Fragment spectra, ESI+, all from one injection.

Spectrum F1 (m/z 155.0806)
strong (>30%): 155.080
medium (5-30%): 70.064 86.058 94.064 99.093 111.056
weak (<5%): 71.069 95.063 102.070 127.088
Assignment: Assigned ions: 94.064 C6H8N+, 70.064 C4H8N+. C7H11N2O2+; most likely C7H10N2O2 as [M+H]+. No structure assigned. Elutes at 0.5 min.

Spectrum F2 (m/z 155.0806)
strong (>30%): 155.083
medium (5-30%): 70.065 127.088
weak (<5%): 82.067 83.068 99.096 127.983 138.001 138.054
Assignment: Main product ions: 138.054 C7H8NO2+, 127.088 C6H11N2O+, 70.065 C4H8N+. Likely Cyclo-prolylglycine, O=C1NCC(=O)N2CCCC12 or a close isomer (C7H10N2O2, [M+H]+). Likely class: Carboxylic acids and derivatives. Confidence 0.88. Elutes at 0.5 min.
Candidates for C7H10N2O2 [M+H]+, with the chance of each: 0.88 Cyclo-prolylglycine, O=C1NCC(=O)N2CCCC12; 0.12 something else

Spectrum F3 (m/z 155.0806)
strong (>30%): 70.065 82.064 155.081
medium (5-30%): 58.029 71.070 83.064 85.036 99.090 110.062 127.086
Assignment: Precursor loses CO to 127.086. Assigned ions: 82.064 C5H8N+, 70.065 C4H8N+. Likely Cyclo-prolylglycine, O=C1NCC(=O)N2CCCC12 or a close isomer (C7H10N2O2, [M+H]+). Likely class: Carboxylic acids and derivatives. Confidence 0.86. Elutes at 0.5 min.
Candidates for C7H10N2O2 [M+H]+, with the chance of each: 0.86 Cyclo-prolylglycine, O=C1NCC(=O)N2CCCC12; 0.14 something else

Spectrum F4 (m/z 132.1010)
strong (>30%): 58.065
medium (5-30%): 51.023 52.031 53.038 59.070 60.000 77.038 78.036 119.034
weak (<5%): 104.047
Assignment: Ion formula C6H14NO2+; adduct and structure open. This scan alone may not settle the call. Confidence 0.98. Elutes at 0.5 min.

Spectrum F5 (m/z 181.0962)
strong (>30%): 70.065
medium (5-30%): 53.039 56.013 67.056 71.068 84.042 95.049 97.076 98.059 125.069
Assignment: Main product ions: 125.069 C6H9N2O+, 70.065 C4H8N+. Tentative composition C9H13N2O2+. Confidence 0.66. Elutes at 0.6 min.

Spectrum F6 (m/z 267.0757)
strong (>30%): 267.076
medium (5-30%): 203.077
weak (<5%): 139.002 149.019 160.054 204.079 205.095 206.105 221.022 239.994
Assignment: Tentative composition C10H16N2NaO3S+. This scan alone may not settle the call. Confidence 0.69. Elutes at 0.6 min.
Candidates for C10H16N2O3S [M+Na]+, with the chance of each: 0.26 Cyclo(L-Pro-OMet), C[S+]([O-])CCC1NC(=O)C2CCCN2C1=O; 0.74 something else

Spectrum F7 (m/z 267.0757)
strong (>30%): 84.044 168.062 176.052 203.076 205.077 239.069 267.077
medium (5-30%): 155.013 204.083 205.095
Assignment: Tentative composition C10H16N2NaO3S+. This scan alone may not settle the call. Confidence 0.69. Elutes at 0.6 min.
Candidates for C10H16N2O3S [M+Na]+, with the chance of each: 0.26 Cyclo(L-Pro-OMet), C[S+]([O-])CCC1NC(=O)C2CCCN2C1=O; 0.74 something else

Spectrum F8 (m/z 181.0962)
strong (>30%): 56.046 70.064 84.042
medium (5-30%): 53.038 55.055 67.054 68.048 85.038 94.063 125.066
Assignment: Fragment formulas: 94.063 C6H8N+, 70.064 C4H8N+. Tentative composition C9H13N2O2+. Confidence 0.86. Elutes at 0.6 min.

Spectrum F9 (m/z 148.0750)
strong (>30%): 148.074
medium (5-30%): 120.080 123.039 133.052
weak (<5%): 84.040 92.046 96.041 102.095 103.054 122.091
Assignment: Precursor loses CO to 120.080, CH3NO to 103.054. Fragment formulas: 120.080 C8H10N+, 103.054 C8H7+. C9H10NO+; most likely C9H9NO as [M+H]+. No structure assigned. Elutes at 0.6 min.

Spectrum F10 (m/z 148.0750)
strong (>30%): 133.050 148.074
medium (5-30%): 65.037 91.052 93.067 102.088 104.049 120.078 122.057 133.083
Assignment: Fragment formulas: 104.049 C7H6N+, 91.052 C7H7+. C9H10NO+; most likely C9H9NO as [M+H]+. No structure assigned. Elutes at 0.6 min.

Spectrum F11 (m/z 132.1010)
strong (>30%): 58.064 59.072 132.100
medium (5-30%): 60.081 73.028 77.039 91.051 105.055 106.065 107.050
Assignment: Precursor loses C3H9N to 73.028. C6H14NO2+; most likely C6H13NO2 as [M+H]+. No structure assigned. Confidence 0.88. Elutes at 0.6 min.
Candidates for C6H13NO2 [M+H]+, with the chance of each: 0.54 Beta-alanine betaine, C[N+](C)(C)CCC(=O)[O-]; 0.46 something else

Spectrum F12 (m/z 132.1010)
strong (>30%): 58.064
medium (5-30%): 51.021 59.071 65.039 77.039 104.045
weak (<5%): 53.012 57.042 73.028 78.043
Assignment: Fragments: 65.039 C5H5+, 58.064 C3H8N+. C6H14NO2+; most likely C6H13NO2 as [M+H]+. No structure assigned. Confidence 0.71. Elutes at 0.6 min.
Candidates, with the chance of each: 0.29 Alanine betaine, CC(C(=O)[O-])[N+](C)(C)C as [M+H]+; 0.07 (2-methoxy-2-oxoethyl)-trimethylazanium, COC(=O)C[N+](C)(C)C as [M]+; 0.04 Beta-alanine betaine, C[N+](C)(C)CCC(=O)[O-] as [M+H]+; 0.04 (3-hydroxy-2-oxopropyl)-trimethylazanium, C[N+](C)(C)CC(=O)CO as [M]+; 0.56 something else

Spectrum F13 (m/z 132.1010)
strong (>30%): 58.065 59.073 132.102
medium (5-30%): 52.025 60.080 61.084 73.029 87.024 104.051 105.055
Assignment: Precursor loses C3H9N to 73.029. Assigned ions: 60.080 C3H10N+, 58.065 C3H8N+. C6H14NO2+; most likely C6H13NO2 as [M+H]+. No structure assigned. Confidence 0.87. Elutes at 0.6 min.
Candidates for C6H13NO2 [M+H]+, with the chance of each: 0.54 Beta-alanine betaine, C[N+](C)(C)CCC(=O)[O-]; 0.46 something else

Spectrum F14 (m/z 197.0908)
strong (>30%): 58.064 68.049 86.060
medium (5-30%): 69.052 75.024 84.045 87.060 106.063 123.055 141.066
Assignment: Precursor loses C5H7NO3 to 68.049. Fragments: 86.060 C4H8NO+, 68.049 C4H6N+. C9H13N2O3+; most likely C9H12N2O3 as [M+H]+. No structure assigned. Confidence 0.88. Elutes at 0.6 min.
Candidates for C9H12N2O3 [M+H]+, with the chance of each: 0.04 C=CCN1C(=O)N2CCCC2(O)C1=O; 0.03 C=CCN1C(=O)C2CC(O)CN2C1=O (in silico); 0.03 C=CC1NC(=O)C2CC(O)CN2C1=O (in silico); 0.03 O=C1C2CC(O)CN2C(=O)N1C1CC1 (in silico); 0.87 something else

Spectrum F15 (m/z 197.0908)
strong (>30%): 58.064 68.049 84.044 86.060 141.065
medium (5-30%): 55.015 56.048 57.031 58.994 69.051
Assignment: Precursor loses C5H7NO3 to 68.049. Fragments: 141.065 C6H9N2O2+, 86.060 C4H8NO+, 68.049 C4H6N+, 58.064 C3H8N+. C9H13N2O3+; most likely C9H12N2O3 as [M+H]+. No structure assigned. Confidence 0.88. Elutes at 0.7 min.
Candidates for C9H12N2O3 [M+H]+, with the chance of each: 0.04 C=CCN1C(=O)N2CCCC2(O)C1=O; 0.03 C=CCN1C(=O)C2CC(O)CN2C1=O (in silico); 0.03 C=CC1NC(=O)C2CC(O)CN2C1=O (in silico); 0.03 O=C1C2CC(O)CN2C(=O)N1C1CC1 (in silico); 0.87 something else

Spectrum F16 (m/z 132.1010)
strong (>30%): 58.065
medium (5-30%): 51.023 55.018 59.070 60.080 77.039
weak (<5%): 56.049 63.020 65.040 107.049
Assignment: Ion formula C6H14NO2+; adduct and structure open. This scan alone may not settle the call. Confidence 0.98. Elutes at 0.7 min.
Candidates, with the chance of each: 0.30 Alanine betaine, CC(C(=O)[O-])[N+](C)(C)C as [M+H]+; 0.06 (2-methoxy-2-oxoethyl)-trimethylazanium, COC(=O)C[N+](C)(C)C as [M]+; 0.04 Beta-alanine betaine, C[N+](C)(C)CCC(=O)[O-] as [M+H]+; 0.03 (3-hydroxy-2-oxopropyl)-trimethylazanium, C[N+](C)(C)CC(=O)CO as [M]+; 0.57 something else

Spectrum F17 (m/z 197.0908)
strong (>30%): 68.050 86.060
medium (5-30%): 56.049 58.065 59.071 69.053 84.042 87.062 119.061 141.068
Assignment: Precursor loses C5H7NO3 to 68.050. Main product ions: 119.061 C7H7N2+, 86.060 C4H8NO+, 68.050 C4H6N+, 58.065 C3H8N+, 56.049 C3H6N+. C9H13N2O3+; most likely C9H12N2O3 as [M+H]+. No structure assigned. Confidence 0.89. Elutes at 0.7 min.
Candidates for C9H12N2O3 [M+H]+, with the chance of each: 0.04 C=CCN1C(=O)N2CCCC2(O)C1=O; 0.03 C=CCN1C(=O)C2CC(O)CN2C1=O (in silico); 0.03 C=CC1NC(=O)C2CC(O)CN2C1=O (in silico); 0.03 O=C1C2CC(O)CN2C(=O)N1C1CC1 (in silico); 0.87 something else

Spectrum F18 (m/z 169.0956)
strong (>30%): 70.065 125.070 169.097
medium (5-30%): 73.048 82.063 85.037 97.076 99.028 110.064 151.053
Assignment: [M+H]+ of C8H12N2O2; best candidate, uncertain: Cyclo(-Ala-Pro), CC1N=C(O)C2CCCN2C1=O. This scan alone may not settle the call. Confidence 0.56. Elutes at 0.7 min.
Candidates for C8H12N2O2 [M+H]+, with the chance of each: 0.56 Cyclo(-Ala-Pro), CC1N=C(O)C2CCCN2C1=O; 0.06 3-methyl-1-prop-2-enylpiperazine-2,5-dione, C=CCN1CC(=O)NC(C)C1=O; 0.06 1-cyclopropyl-3-methylpiperazine-2,5-dione, CC1NC(=O)CN(C2CC2)C1=O; 0.32 something else

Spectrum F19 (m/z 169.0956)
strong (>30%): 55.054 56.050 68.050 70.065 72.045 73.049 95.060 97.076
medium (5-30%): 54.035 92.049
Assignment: Main product ions: 97.076 C5H9N2+, 95.060 C5H7N2+, 72.045 C3H6NO+, 70.065 C4H8N+, 56.050 C3H6N+, 55.054 C4H7+. Tentative composition C8H13N2O2+. Confidence 0.58. Elutes at 0.7 min.

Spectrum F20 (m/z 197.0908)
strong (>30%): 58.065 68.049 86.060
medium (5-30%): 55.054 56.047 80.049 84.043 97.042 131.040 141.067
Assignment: Precursor loses C5H7NO3 to 68.049. Fragments: 86.060 C4H8NO+, 68.049 C4H6N+, 58.065 C3H8N+. C9H13N2O3+; most likely C9H12N2O3 as [M+H]+. No structure assigned. Confidence 0.88. Elutes at 0.7 min.
Candidates for C9H12N2O3 [M+H]+, with the chance of each: 0.04 C=CCN1C(=O)N2CCCC2(O)C1=O; 0.03 C=CCN1C(=O)C2CC(O)CN2C1=O (in silico); 0.03 C=CC1NC(=O)C2CC(O)CN2C1=O (in silico); 0.03 O=C1C2CC(O)CN2C(=O)N1C1CC1 (in silico); 0.87 something else

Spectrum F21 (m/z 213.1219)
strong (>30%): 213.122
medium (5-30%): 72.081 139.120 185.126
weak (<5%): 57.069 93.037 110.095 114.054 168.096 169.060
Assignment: Precursor loses CO to 185.126. Peaks explained: 114.054 C5H8NO2+, 110.095 C7H12N+, 72.081 C4H10N+, 57.069 C4H9+. Tentative composition C10H17N2O3+. Elutes at 0.8 min.

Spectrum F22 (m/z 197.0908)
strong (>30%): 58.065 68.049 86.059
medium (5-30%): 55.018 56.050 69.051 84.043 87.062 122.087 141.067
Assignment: Precursor loses C5H7NO3 to 68.049. Fragments: 86.059 C4H8NO+, 68.049 C4H6N+, 58.065 C3H8N+. C9H13N2O3+; most likely C9H12N2O3 as [M+H]+. No structure assigned. Confidence 0.88. Elutes at 0.8 min.
Candidates for C9H12N2O3 [M+H]+, with the chance of each: 0.04 C=CCN1C(=O)N2CCCC2(O)C1=O; 0.03 C=CCN1C(=O)C2CC(O)CN2C1=O (in silico); 0.03 C=CC1NC(=O)C2CC(O)CN2C1=O (in silico); 0.03 O=C1C2CC(O)CN2C(=O)N1C1CC1 (in silico); 0.87 something else

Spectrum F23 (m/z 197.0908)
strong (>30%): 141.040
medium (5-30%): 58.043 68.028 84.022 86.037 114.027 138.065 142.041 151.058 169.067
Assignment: C9H13N2O3+; most likely C9H12N2O3 as [M+H]+. No structure assigned. This scan alone may not settle the call. Confidence 0.84. Elutes at 0.8 min.

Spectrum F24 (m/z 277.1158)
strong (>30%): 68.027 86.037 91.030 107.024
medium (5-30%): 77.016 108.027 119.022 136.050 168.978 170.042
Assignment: C14H17N2O4+; most likely C14H16N2O4 as [M+H]+. No structure assigned. This scan alone may not settle the call. Confidence 0.70. Elutes at 0.8 min.
Candidates for C14H16N2O4 [M+H]+, with the chance of each: 0.27 cyclo(3-Hydroxy-Pro-Tyr), O=C1NC(Cc2ccc(O)cc2)C(=O)N2CC(O)CC12; 0.73 something else

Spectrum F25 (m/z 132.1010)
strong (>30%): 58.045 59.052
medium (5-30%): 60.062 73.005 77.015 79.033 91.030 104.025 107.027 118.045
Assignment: Ion formula C6H14NO2+; adduct and structure open. This scan alone may not settle the call. Much of the strong signal is not assigned to this ion. Elutes at 0.8 min.

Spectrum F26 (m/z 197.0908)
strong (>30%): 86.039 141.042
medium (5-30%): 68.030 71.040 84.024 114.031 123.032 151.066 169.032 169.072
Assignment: C9H13N2O3+; most likely C9H12N2O3 as [M+H]+. No structure assigned. This scan alone may not settle the call. Confidence 0.84. Elutes at 0.8 min.

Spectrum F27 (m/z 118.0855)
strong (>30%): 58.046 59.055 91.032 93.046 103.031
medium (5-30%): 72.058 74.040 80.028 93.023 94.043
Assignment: Tentative composition C5H12NO2+. This scan alone may not settle the call. Elutes at 0.8 min.

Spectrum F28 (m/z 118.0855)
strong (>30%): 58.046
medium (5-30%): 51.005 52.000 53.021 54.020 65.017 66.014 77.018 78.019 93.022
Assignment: Tentative composition C5H12NO2+. This scan alone may not settle the call. Much of the strong signal is not assigned to this ion. Elutes at 0.8 min.

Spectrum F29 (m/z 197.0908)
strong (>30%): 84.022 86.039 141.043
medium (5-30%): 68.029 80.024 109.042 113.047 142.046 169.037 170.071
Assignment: Tentative composition C9H13N2O3+. This scan alone may not settle the call. Elutes at 0.8 min.

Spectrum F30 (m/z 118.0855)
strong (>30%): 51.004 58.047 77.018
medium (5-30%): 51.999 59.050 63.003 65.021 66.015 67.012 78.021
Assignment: Tentative composition C5H12NO2+. This scan alone may not settle the call. Much of the strong signal is not assigned to this ion. Elutes at 0.9 min.

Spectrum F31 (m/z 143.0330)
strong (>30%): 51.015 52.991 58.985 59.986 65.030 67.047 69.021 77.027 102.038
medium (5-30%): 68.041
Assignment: Tentative composition C6H7O4+. This scan alone may not settle the call. Much of the strong signal is not assigned to this ion. Elutes at 0.9 min.

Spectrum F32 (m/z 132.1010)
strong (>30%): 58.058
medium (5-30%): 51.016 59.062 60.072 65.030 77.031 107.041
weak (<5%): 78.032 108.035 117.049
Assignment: Tentative composition C6H14NO2+. This scan alone may not settle the call. Much of the strong signal is not assigned to this ion. Elutes at 0.9 min.

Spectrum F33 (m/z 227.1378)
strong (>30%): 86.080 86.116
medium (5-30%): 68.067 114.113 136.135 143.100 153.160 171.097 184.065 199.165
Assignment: Ion formula C11H19N2O3+; adduct and structure open. This scan alone may not settle the call. Elutes at 0.9 min.

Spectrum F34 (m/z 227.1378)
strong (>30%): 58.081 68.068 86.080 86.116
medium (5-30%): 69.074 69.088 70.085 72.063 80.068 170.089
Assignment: Ion formula C11H19N2O3+; adduct and structure open. This scan alone may not settle the call. Much of the strong signal is not assigned to this ion. Elutes at 0.9 min.

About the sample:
Source: Antarctic bacteria
Acquired on: Agilent QTOF
Project: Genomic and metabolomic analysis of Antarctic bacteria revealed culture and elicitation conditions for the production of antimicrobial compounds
